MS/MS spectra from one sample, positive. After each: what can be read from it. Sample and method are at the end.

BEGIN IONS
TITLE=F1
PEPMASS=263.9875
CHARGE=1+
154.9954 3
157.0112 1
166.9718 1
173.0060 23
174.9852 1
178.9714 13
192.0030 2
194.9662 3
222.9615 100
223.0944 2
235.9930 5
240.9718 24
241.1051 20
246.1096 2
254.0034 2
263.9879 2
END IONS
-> Likely inorganic or metal-containing ion. tR 6.5 min.

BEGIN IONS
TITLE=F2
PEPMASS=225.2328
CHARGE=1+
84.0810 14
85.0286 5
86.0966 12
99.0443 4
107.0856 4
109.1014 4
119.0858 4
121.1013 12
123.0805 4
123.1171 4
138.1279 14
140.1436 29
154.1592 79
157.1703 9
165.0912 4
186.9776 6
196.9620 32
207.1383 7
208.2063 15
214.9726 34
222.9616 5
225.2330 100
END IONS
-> Low-mass fragments fit 157.1703 C9H21N2+, 154.1592 C10H20N+, 140.1436 C9H18N+, 138.1279 C9H16N+, 86.0966 C5H12N+, 84.0810 C5H10N+. Commonly read as 86.0966 (leucine or isoleucine immonium), 84.0810 (lysine or pipecolate immonium), though other structures fit. No formula scored well. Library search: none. tR 6.7 min.

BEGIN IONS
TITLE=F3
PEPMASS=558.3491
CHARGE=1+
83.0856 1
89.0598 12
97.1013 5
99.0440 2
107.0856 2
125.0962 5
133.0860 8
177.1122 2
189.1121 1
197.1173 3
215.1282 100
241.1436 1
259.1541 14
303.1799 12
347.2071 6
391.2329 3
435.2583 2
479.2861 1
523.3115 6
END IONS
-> Low-mass fragments fit 133.0860 C6H13O3+, 125.0962 C8H13O+, 89.0598 C4H9O2+. No formula scored well. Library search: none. tR 6.7 min.

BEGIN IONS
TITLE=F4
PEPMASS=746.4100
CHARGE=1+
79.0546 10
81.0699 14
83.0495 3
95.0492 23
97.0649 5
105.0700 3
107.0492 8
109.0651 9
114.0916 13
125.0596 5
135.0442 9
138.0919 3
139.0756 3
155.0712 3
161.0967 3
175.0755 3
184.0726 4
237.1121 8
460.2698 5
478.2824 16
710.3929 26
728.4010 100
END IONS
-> Low-mass fragments fit 114.0916 C6H12NO+, 109.0651 C7H9O+, 107.0492 C7H7O+, 95.0492 C6H7O+, 81.0699 C6H9+, 79.0546 C6H7+. No formula scored well. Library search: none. tR 6.7 min.

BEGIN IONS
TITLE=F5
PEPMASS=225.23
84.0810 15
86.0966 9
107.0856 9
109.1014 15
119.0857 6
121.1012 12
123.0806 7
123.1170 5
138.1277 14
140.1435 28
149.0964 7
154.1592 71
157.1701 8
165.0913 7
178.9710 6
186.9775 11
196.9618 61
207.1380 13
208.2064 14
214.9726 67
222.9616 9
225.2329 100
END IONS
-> No formula scored well. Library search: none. tR 6.8 min.

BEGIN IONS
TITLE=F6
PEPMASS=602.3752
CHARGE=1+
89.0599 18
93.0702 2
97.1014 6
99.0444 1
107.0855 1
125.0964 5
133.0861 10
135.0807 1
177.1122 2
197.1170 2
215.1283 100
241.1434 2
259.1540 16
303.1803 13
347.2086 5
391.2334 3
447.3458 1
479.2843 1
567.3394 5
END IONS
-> Low-mass fragments fit 133.0861 C6H13O3+, 125.0964 C8H13O+, 97.1014 C7H13+, 89.0599 C4H9O2+. Commonly read as 89.0599 (polyethylene glycol unit), though other structures fit. No formula scored well. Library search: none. tR 6.8 min.

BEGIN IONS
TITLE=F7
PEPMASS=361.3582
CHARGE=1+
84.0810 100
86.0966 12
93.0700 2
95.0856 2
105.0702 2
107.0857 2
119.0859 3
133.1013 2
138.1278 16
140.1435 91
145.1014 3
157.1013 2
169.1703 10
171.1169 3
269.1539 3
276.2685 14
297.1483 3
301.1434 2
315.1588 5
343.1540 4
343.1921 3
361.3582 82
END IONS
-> Low-mass fragments fit 169.1703 C10H21N2+, 140.1435 C9H18N+, 138.1278 C9H16N+, 86.0966 C5H12N+, 84.0810 C5H10N+. Commonly read as 84.0810 (lysine or pipecolate immonium), though other structures fit. No formula scored well. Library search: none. tR 6.8 min.

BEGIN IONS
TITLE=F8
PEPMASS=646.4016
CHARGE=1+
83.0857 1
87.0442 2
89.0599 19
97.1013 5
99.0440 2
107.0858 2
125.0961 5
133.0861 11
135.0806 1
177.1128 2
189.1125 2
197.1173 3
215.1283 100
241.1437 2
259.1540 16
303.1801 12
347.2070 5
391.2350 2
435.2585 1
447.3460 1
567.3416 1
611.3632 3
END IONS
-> Low-mass fragments fit 133.0861 C6H13O3+, 89.0599 C4H9O2+. Commonly read as 89.0599 (polyethylene glycol unit), though other structures fit. No formula scored well. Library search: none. tR 6.8 min.

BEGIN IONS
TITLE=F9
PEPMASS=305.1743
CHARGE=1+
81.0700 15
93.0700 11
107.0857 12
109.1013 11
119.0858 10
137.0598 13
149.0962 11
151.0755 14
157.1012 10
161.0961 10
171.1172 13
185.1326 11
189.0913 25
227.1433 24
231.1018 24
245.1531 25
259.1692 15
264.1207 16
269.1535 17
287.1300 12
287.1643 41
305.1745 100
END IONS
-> Low-mass fragments fit 171.1172 C13H15+, 157.1012 C12H13+, 149.0962 C10H13O+, 119.0858 C9H11+, 109.1013 C8H13+, 107.0857 C8H11+, 93.0700 C7H9+, 81.0700 C6H9+. No formula scored well. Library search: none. tR 6.9 min.

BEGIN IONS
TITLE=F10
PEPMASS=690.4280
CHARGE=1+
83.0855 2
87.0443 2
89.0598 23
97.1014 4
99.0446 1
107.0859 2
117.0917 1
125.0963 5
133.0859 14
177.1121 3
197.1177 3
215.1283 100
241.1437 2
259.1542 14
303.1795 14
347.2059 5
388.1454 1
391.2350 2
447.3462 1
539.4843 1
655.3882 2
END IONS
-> Low-mass fragments fit 125.0963 C8H13O+, 89.0598 C4H9O2+. Commonly read as 89.0598 (polyethylene glycol unit), though other structures fit. No formula scored well. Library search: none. tR 6.9 min.

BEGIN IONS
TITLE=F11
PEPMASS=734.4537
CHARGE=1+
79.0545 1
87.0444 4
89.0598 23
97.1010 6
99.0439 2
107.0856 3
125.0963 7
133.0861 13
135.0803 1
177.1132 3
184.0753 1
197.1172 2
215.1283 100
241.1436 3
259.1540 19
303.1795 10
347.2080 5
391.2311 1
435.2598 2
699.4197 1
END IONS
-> Low-mass fragments fit 133.0861 C6H13O3+, 125.0963 C8H13O+, 97.1010 C7H13+, 89.0598 C4H9O2+. Commonly read as 89.0598 (polyethylene glycol unit), though other structures fit. No formula scored well. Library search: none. tR 7.0 min.

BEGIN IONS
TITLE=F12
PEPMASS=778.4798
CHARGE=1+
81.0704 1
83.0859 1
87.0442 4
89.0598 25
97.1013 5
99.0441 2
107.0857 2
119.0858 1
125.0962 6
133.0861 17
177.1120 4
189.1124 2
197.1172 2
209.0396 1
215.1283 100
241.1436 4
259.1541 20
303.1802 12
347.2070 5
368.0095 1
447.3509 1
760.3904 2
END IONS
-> Low-mass fragments fit 133.0861 C6H13O3+, 125.0962 C8H13O+, 97.1013 C7H13+, 89.0598 C4H9O2+. Commonly read as 133.0861 (polyethylene glycol unit), 89.0598 (polyethylene glycol unit), though other structures fit. No formula scored well. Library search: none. tR 7.0 min.

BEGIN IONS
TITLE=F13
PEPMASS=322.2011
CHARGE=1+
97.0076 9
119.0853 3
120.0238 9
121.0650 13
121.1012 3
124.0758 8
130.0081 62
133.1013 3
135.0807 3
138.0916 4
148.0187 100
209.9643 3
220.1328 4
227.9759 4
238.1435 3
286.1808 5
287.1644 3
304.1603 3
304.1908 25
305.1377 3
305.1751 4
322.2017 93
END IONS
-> Low-mass fragments fit 124.0758 C7H10NO+, 121.0650 C8H9O+. No formula scored well. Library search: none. tR 7.0 min.

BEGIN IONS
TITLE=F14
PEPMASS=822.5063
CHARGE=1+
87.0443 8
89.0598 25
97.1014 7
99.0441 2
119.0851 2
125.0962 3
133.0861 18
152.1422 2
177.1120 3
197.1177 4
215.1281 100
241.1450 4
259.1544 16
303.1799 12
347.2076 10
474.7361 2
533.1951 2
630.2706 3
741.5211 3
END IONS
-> Low-mass fragments fit 133.0861 C6H13O3+, 97.1014 C7H13+, 89.0598 C4H9O2+, 87.0443 C4H7O2+. Commonly read as 133.0861 (polyethylene glycol unit), 89.0598 (polyethylene glycol unit), though other structures fit. No formula scored well. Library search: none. tR 7.1 min.

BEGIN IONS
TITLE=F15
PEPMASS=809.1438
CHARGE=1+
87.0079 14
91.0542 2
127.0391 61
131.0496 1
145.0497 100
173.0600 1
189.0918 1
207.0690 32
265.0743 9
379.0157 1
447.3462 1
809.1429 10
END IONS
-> Low-mass fragments fit 127.0391 C6H7O3+, 87.0079 C3H3O3+. No formula scored well. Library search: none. tR 7.1 min.

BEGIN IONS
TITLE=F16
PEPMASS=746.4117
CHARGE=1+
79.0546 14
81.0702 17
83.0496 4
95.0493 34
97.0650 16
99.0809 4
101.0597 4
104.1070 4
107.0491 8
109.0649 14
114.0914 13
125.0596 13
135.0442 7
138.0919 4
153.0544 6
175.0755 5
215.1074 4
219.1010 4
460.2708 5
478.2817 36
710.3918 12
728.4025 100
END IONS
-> Low-mass fragments fit 114.0914 C6H12NO+, 109.0649 C7H9O+, 97.0650 C6H9O+, 95.0493 C6H7O+, 81.0702 C6H9+, 79.0546 C6H7+. No formula scored well. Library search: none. tR 7.3 min.

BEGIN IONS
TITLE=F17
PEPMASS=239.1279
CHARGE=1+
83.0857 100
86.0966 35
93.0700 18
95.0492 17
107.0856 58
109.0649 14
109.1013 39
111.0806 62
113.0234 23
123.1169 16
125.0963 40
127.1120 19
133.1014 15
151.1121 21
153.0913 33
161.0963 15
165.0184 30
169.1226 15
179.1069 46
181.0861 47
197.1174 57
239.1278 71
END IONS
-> Low-mass fragments fit 169.1226 C10H17O2+, 151.1121 C10H15O+, 133.1014 C10H13+, 127.1120 C8H15O+, 125.0963 C8H13O+, 123.1169 C9H15+, 113.0234 C5H5O3+, 111.0806 C7H11O+, 109.1013 C8H13+, 109.0649 C7H9O+, 107.0856 C8H11+, 95.0492 C6H7O+, 93.0700 C7H9+, 86.0966 C5H12N+, 83.0857 C6H11+. Commonly read as 86.0966 (leucine or isoleucine immonium), though other structures fit. No formula scored well. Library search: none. tR 7.4 min.

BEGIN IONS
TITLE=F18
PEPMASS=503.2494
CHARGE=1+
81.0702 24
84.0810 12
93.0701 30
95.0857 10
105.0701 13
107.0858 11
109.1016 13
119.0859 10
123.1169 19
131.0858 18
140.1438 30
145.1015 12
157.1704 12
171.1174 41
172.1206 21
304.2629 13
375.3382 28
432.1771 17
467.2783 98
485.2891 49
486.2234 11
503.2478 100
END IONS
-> Low-mass fragments fit 171.1174 C13H15+, 157.1704 C9H21N2+, 145.1015 C11H13+, 140.1438 C9H18N+, 131.0858 C10H11+, 123.1169 C9H15+, 119.0859 C9H11+, 109.1016 C8H13+, 107.0858 C8H11+, 105.0701 C8H9+, 95.0857 C7H11+, 93.0701 C7H9+, 84.0810 C5H10N+, 81.0702 C6H9+. No formula scored well. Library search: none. tR 7.5 min.

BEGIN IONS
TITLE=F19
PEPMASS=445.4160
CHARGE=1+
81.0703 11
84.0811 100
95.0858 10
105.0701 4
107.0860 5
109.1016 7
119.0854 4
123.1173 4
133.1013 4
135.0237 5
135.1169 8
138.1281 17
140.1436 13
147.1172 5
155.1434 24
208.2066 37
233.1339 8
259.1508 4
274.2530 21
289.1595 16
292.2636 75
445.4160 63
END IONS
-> Low-mass fragments fit 155.1434 C10H19O+, 147.1172 C11H15+, 140.1436 C9H18N+, 138.1281 C9H16N+, 135.1169 C10H15+, 109.1016 C8H13+, 95.0858 C7H11+, 84.0811 C5H10N+, 81.0703 C6H9+. Commonly read as 84.0811 (lysine or pipecolate immonium), though other structures fit. No formula scored well. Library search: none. tR 7.6 min.

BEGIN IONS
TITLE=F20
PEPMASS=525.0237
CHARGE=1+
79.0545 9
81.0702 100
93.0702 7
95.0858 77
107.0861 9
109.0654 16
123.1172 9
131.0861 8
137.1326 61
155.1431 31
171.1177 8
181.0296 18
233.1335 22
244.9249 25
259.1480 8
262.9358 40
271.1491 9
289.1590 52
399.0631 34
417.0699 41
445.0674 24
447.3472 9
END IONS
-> Low-mass fragments fit 171.1177 C13H15+, 137.1326 C10H17+, 131.0861 C10H11+, 123.1172 C9H15+, 109.0654 C7H9O+, 107.0861 C8H11+, 95.0858 C7H11+, 93.0702 C7H9+, 81.0702 C6H9+, 79.0545 C6H7+. No formula scored well. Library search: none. tR 7.6 min.

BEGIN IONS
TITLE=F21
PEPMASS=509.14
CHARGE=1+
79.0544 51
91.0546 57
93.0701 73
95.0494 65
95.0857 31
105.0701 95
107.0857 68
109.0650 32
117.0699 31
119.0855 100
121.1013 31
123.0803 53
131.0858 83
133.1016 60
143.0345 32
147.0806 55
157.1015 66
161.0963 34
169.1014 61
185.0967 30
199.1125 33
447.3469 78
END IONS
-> Low-mass fragments fit 169.1014 C13H13+, 157.1015 C12H13+, 133.1016 C10H13+, 131.0858 C10H11+, 121.1013 C9H13+, 119.0855 C9H11+, 117.0699 C9H9+, 109.0650 C7H9O+, 107.0857 C8H11+, 105.0701 C8H9+, 95.0857 C7H11+, 95.0494 C6H7O+, 93.0701 C7H9+, 91.0546 C7H7+, 79.0544 C6H7+. Commonly read as 91.0546 (benzyl or tropylium), though other structures fit. No formula scored well. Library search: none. tR 7.8 min.

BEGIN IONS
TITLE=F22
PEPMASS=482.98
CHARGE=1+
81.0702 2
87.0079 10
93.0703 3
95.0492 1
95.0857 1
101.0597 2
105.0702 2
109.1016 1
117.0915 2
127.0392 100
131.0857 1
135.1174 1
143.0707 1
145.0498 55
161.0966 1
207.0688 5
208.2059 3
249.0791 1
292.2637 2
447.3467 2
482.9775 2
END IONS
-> Low-mass fragments fit 127.0392 C6H7O3+, 87.0079 C3H3O3+. No formula scored well. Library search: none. tR 7.8 min.

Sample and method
Organism listed for the study: Pseudonitzschia
MS platform: Q-Exactive
Sample: material: coastal seawater dissolved organic matter; extract: unfiltered; setting: coastal seawater site
Dataset: Pseudonitzschia Metabolomes
Repository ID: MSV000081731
